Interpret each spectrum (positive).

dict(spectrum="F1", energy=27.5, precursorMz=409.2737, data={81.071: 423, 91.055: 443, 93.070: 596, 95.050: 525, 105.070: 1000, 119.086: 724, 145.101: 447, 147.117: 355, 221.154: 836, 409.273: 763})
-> Ion C27H37O3+, likely [M+H]+ of C27H36O3; structure open. Class: Prenol lipids. Estimated probability 0.81.
Structure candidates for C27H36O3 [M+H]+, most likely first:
  0.23 Apo-10'-violaxanthal, CC(C=CC=O)=CC=CC=C(C)C=CC=C(C)C=CC12OC1(C)CC(O)CC2(C)C
  0.05 CC(C=CC=O)=CC=CC=C(C)C=CC=C(C)C1C=C2C(C)(C)CC(O)CC2(C)O1 (in silico)
  0.03 CC(=O)CCCC(C)(C)C(=O)C=CC(C)=CC=CC(C)=CC=CC=C(C)C=CC=O
  0.69 other
Annotated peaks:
  409.273 C27H37O3+ precursor
  221.154 C14H21O2+
  147.117 C11H15+
  145.101 C11H13+
  119.086 C9H11+
  105.070 C8H9+
  95.050 C6H7O+
  93.070 C7H9+
  91.055 C7H7+
  81.071 C6H9+

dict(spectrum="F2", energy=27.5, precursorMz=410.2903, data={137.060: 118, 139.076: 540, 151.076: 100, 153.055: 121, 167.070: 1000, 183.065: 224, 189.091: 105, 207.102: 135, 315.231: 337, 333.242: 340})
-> Tentative composition C23H40NO5+. Estimated probability 0.90.
Annotated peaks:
  333.242 C21H33O3+ (C2H7NO2 lost)
  315.231 C21H31O2+ (C2H9NO3 lost)
  207.102 C12H15O3+
  189.091 C12H13O2+
  183.065 C9H11O4+
  167.070 C9H11O3+
  153.055 C8H9O3+
  151.076 C9H11O2+
  139.076 C8H11O2+
  137.060 C8H9O2+

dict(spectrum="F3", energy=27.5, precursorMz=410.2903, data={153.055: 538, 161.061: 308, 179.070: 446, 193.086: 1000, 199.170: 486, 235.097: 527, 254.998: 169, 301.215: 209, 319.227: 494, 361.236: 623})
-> Tentative composition C23H40NO5+. Estimated probability 0.88.
Annotated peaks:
  361.236 C22H33O4+ (CH7NO lost)
  319.227 C20H31O3+ (C3H9NO2 lost)
  199.170 C12H23O2+
  193.086 C11H13O3+
  179.070 C10H11O3+
  161.061 C10H9O2+
  153.055 C8H9O3+

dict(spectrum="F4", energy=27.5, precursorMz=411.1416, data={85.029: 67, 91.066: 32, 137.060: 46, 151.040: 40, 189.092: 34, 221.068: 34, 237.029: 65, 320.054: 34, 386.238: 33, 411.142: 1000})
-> [M+Na]+ of C21H24O7; best candidate, uncertain: Trachelogenin, COc1cc(CC2(O)C(=O)OCC2Cc2ccc(OC)c(OC)c2)ccc1O.

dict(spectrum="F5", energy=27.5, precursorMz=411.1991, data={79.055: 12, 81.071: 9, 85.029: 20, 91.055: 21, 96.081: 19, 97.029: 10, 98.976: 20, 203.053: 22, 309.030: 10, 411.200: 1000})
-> Ion C19H32NaO8+, likely [M+Na]+ of C19H32O8; structure open. Estimated probability 0.72.
Structure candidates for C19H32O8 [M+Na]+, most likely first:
  0.17 5a,6a-Epoxy-7E-megastigmene-3a,9e-diol 3-glucoside, CC(O)C=CC12OC1(C)CC(OC1OC(CO)C(O)C(O)C1O)CC2(C)C
  0.07 CC1=C(C=CC(C)O)C(C)(C)CC(OC2OC(CO)C(O)C(O)C2O)C1O
  0.04 Phlomuroside, CC(C=CC12OC1(C)CC(O)CC2(C)C)OC1OC(CO)C(O)C(O)C1O
  0.03 CC1=C(C=CC(C)O)C(C)(C)CC(O)C1OC1OC(CO)C(O)C(O)C1O
  0.69 other
Annotated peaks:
  411.200 C19H32NaO8+ precursor
  203.053 C6H12NaO6+
  97.029 C5H5O2+
  91.055 C7H7+
  85.029 C4H5O2+
  81.071 C6H9+
  79.055 C6H7+

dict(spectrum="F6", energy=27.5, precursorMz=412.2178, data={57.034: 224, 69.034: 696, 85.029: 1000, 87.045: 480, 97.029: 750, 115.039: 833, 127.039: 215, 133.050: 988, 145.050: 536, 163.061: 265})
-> [M+NH4]+ of C17H30O10; a weak lead is CC(C)=CCCOC1OC(COC2OCC(O)(CO)C2O)C(O)C(O)C1O or something close to it. Class: Fatty Acyls. Estimated probability 0.52.
Annotated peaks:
  163.061 C6H11O5+
  145.050 C6H9O4+
  133.050 C5H9O4+
  127.039 C6H7O3+
  115.039 C5H7O3+
  97.029 C5H5O2+
  87.045 C4H7O2+
  85.029 C4H5O2+
  69.034 C4H5O+
  57.034 C3H5O+

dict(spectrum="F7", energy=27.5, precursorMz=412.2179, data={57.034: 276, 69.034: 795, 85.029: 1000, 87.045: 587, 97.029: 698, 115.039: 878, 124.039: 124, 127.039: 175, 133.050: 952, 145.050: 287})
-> [M+NH4]+ of C17H30O10; a weak lead is CC(C)=CCCOC1OC(COC2OCC(O)(CO)C2O)C(O)C(O)C1O or something close to it. Class: Fatty Acyls. Estimated probability 0.52.
Annotated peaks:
  145.050 C6H9O4+
  133.050 C5H9O4+
  127.039 C6H7O3+
  115.039 C5H7O3+
  97.029 C5H5O2+
  87.045 C4H7O2+
  85.029 C4H5O2+
  69.034 C4H5O+
  57.034 C3H5O+

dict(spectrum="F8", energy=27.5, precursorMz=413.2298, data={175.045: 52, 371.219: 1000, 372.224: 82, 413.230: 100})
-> Tentative composition C23H34NaO5+. Estimated probability 0.73.
Annotated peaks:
  413.230 C23H34NaO5+ precursor
  371.219 C21H32NaO4+ (C2H2O lost)

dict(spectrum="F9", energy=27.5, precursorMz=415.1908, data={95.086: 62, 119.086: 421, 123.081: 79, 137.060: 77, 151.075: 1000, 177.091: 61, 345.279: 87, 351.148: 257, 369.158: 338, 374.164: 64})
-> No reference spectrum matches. Formula: undetermined. Small ions: 151.075 C9H11O2+, 137.060 C8H9O2+, 123.081 C8H11O+, 119.086 C9H11+, 95.086 C7H11+.

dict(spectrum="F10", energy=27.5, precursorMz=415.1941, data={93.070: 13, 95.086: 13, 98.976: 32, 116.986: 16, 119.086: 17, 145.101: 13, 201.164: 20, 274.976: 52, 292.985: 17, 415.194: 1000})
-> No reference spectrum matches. Formula: undetermined. Small ions: 145.101 C11H13+, 119.086 C9H11+, 95.086 C7H11+, 93.070 C7H9+.

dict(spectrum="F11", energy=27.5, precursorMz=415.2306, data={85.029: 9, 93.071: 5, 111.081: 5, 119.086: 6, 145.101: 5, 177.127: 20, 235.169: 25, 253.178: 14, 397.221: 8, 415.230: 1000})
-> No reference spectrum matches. Formula: undetermined. Losses from the precursor: H2O to 397.221, C6H10O5 to 253.178. Small ions: 145.101 C11H13+, 119.086 C9H11+, 111.081 C7H11O+, 85.029 C4H5O2+.

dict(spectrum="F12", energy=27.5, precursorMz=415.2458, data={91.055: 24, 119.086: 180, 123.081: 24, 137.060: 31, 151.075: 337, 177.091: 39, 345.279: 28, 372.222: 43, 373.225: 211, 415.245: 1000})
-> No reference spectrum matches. Formula: undetermined. Small ions: 151.075 C9H11O2+, 137.060 C8H9O2+, 123.081 C8H11O+, 119.086 C9H11+, 91.055 C7H7+.

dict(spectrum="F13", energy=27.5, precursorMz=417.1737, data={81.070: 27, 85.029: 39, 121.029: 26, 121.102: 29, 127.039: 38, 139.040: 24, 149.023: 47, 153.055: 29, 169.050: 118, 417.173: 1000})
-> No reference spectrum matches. Formula: undetermined. Small ions: 169.050 C8H9O4+, 153.055 C8H9O3+, 139.040 C7H7O3+, 127.039 C6H7O3+, 121.102 C9H13+, 81.070 C6H9+.

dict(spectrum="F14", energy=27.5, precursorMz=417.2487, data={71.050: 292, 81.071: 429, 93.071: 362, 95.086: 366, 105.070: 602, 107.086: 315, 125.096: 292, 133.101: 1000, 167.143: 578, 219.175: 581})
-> Ion C21H37O8+, likely [M+H]+ of C21H36O8; structure open. Estimated probability 0.81.
Annotated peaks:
  219.175 C15H23O+
  167.143 C11H19O+
  133.101 C10H13+
  125.096 C8H13O+
  107.086 C8H11+
  105.070 C8H9+
  95.086 C7H11+
  93.071 C7H9+
  81.071 C6H9+
  71.050 C4H7O+

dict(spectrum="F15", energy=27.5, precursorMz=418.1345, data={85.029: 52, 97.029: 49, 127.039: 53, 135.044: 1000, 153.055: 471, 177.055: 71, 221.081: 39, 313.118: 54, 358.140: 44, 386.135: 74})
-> Ion C17H24NO11+, likely [M+NH4]+ of C17H20O11; structure open. Estimated probability 0.81.
Annotated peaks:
  177.055 C10H9O3+
  153.055 C8H9O3+
  135.044 C8H7O2+
  127.039 C6H7O3+
  97.029 C5H5O2+
  85.029 C4H5O2+

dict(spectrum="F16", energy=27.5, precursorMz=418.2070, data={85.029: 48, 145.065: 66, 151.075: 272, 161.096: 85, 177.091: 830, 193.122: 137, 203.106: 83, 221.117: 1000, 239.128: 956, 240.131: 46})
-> Ion C19H32NO9+, likely [M+NH4]+ of C19H28O9; structure open. Estimated probability 0.81.
Structure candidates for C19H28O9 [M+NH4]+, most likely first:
  0.07 CC(=O)C=CC12OC1(C)C(=O)C(OC1OC(CO)C(O)C(O)C1O)CC2(C)C
  0.04 Hexose +, CC1=CC(=O)CC(C)(C)C1(O)C=CC(=O)COC1OC(CO)C(O)C(O)C1O
  0.89 other
Annotated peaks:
  239.128 C13H19O4+
  221.117 C13H17O3+
  203.106 C13H15O2+
  193.122 C12H17O2+
  177.091 C11H13O2+
  161.096 C11H13O+
  151.075 C9H11O2+
  145.065 C10H9O+
  85.029 C4H5O2+

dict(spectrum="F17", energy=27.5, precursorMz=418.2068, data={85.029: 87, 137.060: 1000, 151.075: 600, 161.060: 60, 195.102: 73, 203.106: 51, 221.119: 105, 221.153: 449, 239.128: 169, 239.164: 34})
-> Ion C19H32NO9+, likely [M+NH4]+ of C19H28O9; structure open. Estimated probability 0.89.
Annotated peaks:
  239.128 C13H19O4+
  221.153 C14H21O2+
  221.119 C16H15N+•
  203.106 C13H15O2+
  195.102 C11H15O3+
  161.060 C10H9O2+
  151.075 C9H11O2+
  137.060 C8H9O2+
  85.029 C4H5O2+

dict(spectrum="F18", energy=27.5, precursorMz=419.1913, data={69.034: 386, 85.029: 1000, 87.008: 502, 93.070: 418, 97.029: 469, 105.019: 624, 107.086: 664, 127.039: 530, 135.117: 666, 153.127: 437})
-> Ion C19H31O10+, likely [M+H]+ of C19H30O10; structure open. Estimated probability 0.84.
Annotated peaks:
  153.127 C10H17O+
  135.117 C10H15+
  127.039 C6H7O3+
  107.086 C8H11+
  105.019 C3H5O4+
  97.029 C5H5O2+
  93.070 C7H9+
  87.008 C3H3O3+
  85.029 C4H5O2+
  69.034 C4H5O+

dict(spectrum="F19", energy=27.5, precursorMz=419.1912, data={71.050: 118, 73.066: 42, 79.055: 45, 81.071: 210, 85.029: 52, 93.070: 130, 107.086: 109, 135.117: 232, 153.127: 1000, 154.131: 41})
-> Ion C19H31O10+, likely [M+H]+ of C19H30O10; structure open. Estimated probability 0.80.
Annotated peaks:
  153.127 C10H17O+
  135.117 C10H15+
  107.086 C8H11+
  93.070 C7H9+
  85.029 C4H5O2+
  81.071 C6H9+
  79.055 C6H7+
  73.066 C4H9O+
  71.050 C4H7O+

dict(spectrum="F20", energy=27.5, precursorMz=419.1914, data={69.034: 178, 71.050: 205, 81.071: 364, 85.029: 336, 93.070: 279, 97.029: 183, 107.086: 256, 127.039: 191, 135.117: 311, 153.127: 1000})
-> Ion C19H31O10+, likely [M+H]+ of C19H30O10; structure open. Estimated probability 0.79.
Annotated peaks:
  153.127 C10H17O+
  135.117 C10H15+
  127.039 C6H7O3+
  107.086 C8H11+
  97.029 C5H5O2+
  93.070 C7H9+
  85.029 C4H5O2+
  81.071 C6H9+
  71.050 C4H7O+
  69.034 C4H5O+

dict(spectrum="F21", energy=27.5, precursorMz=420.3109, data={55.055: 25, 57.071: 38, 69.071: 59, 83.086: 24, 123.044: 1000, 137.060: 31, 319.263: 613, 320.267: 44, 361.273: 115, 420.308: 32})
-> [M+NH4]+ of C25H38O4; probably [3-acetyloxy-5-[(Z)-pentadec-8-enyl]phenyl] acetate, CCCCCCC=CCCCCCCCc1cc(OC(C)=O)cc(OC(C)=O)c1 or a near isomer. Class: Phenol esters. Estimated probability 0.74.
Structure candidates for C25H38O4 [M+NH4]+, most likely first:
  0.74 [3-acetyloxy-5-[(Z)-pentadec-8-enyl]phenyl] acetate, CCCCCCC=CCCCCCCCc1cc(OC(C)=O)cc(OC(C)=O)c1
  0.26 other
Annotated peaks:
  420.308 C25H42NO4+ precursor
  361.273 C23H37O3+ (C2H5NO lost)
  319.263 C21H35O2+
  123.044 C7H7O2+
  69.071 C5H9+

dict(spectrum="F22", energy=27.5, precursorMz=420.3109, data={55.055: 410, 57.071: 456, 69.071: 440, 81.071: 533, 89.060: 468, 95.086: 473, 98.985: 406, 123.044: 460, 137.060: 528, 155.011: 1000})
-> Tentative composition C25H42NO4+. Estimated probability 0.90.
Annotated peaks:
  137.060 C8H9O2+
  123.044 C7H7O2+
  95.086 C7H11+
  81.071 C6H9+
  69.071 C5H9+
  57.071 C4H9+
  55.055 C4H7+

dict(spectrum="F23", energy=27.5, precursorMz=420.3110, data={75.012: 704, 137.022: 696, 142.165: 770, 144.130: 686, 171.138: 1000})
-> The ion is C25H42NO4+. Some main peaks are unassigned, so the spectrum may be mixed.

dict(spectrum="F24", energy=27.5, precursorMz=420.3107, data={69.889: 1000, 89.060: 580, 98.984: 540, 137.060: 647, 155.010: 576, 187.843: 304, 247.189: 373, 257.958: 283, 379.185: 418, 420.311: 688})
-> Tentative composition C25H42NO4+. Some main peaks are unassigned, so the spectrum may be mixed.

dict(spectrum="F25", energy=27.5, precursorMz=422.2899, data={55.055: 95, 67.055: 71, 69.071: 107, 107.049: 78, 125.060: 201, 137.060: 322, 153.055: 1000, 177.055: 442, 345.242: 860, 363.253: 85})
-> Ion C24H40NO5+, likely [M+NH4]+ of C24H36O5; structure open. Estimated probability 0.90.
Annotated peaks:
  363.253 C22H35O4+ (C2H5NO lost)
  345.242 C22H33O3+ (C2H7NO2 lost)
  177.055 C10H9O3+
  153.055 C8H9O3+
  137.060 C8H9O2+
  125.060 C7H9O2+
  107.049 C7H7O+
  69.071 C5H9+
  67.055 C5H7+
  55.055 C4H7+

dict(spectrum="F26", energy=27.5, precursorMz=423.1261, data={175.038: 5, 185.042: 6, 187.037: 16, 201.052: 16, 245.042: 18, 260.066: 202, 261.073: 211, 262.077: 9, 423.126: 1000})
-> [M+Na]+ of C18H24O10; a weak lead is COC(=O)C=Cc1cc(OC)c(OC2OC(CO)C(O)C(O)C2O)c(OC)c1 or something close to it. Class: Organooxygen compounds. Estimated probability 0.50.
Structure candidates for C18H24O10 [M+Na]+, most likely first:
  0.21 COC(=O)C=Cc1cc(OC)c(OC2OC(CO)C(O)C(O)C2O)c(OC)c1
  0.79 other
Annotated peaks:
  423.126 C18H24NaO10+ precursor
  261.073 C12H14NaO5+
  260.066 C12H13NaO5+•
  245.042 C11H10NaO5+
  201.052 C10H10NaO3+
  187.037 C9H8NaO3+

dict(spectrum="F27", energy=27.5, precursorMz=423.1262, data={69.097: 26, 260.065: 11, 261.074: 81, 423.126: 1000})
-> Ion C18H24NaO10+, likely [M+Na]+ of C18H24O10; structure open. Estimated probability 0.79.
Structure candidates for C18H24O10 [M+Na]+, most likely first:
  0.28 COC(=O)C=Cc1cc(OC)c(OC2OC(CO)C(O)C(O)C2O)c(OC)c1
  0.06 COc1cc(C=C(C)C(=O)O)cc(OC)c1OC1OC(CO)C(O)C(O)C1O
  0.03 COc1cc(C=CC(C)=O)c(O)c(OC)c1OC1OC(CO)C(O)C(O)C1O (in silico)
  0.63 other
Annotated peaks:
  423.126 C18H24NaO10+ precursor
  261.074 C12H14NaO5+
  260.065 C12H13NaO5+•

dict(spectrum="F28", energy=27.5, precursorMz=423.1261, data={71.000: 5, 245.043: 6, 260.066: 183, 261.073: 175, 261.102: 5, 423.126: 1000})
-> [M+Na]+ of C18H24O10; a weak lead is COC(=O)C=Cc1cc(OC)c(OC2OC(CO)C(O)C(O)C2O)c(OC)c1 or something close to it. Class: Organooxygen compounds. Estimated probability 0.50.
Structure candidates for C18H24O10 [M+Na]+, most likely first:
  0.21 COC(=O)C=Cc1cc(OC)c(OC2OC(CO)C(O)C(O)C2O)c(OC)c1
  0.79 other
Annotated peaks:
  423.126 C18H24NaO10+ precursor
  261.073 C12H14NaO5+
  260.066 C12H13NaO5+•

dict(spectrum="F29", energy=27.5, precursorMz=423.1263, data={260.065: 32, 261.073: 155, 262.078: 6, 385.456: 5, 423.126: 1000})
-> [M+Na]+ of C18H24O10; a weak lead is COC(=O)C=Cc1cc(OC)c(OC2OC(CO)C(O)C(O)C2O)c(OC)c1 or something close to it. Class: Organooxygen compounds. Estimated probability 0.50.
Structure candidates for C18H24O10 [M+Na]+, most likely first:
  0.21 COC(=O)C=Cc1cc(OC)c(OC2OC(CO)C(O)C(O)C2O)c(OC)c1
  0.79 other
Annotated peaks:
  423.126 C18H24NaO10+ precursor
  261.073 C12H14NaO5+
  260.065 C12H13NaO5+•

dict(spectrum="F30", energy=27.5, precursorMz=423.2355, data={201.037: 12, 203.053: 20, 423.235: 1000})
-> Ion C21H36NaO7+, likely [M+Na]+ of C21H36O7; structure open. Estimated probability 0.99.
Annotated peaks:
  423.235 C21H36NaO7+ precursor
  203.053 C6H12NaO6+
  201.037 C6H10NaO6+

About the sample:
Organism listed for the study: Ardisia japonica
Acquired on: Q Exactive
Study: Reference metabolome of Ardisia japonica, several tissues, redundant spectra removed
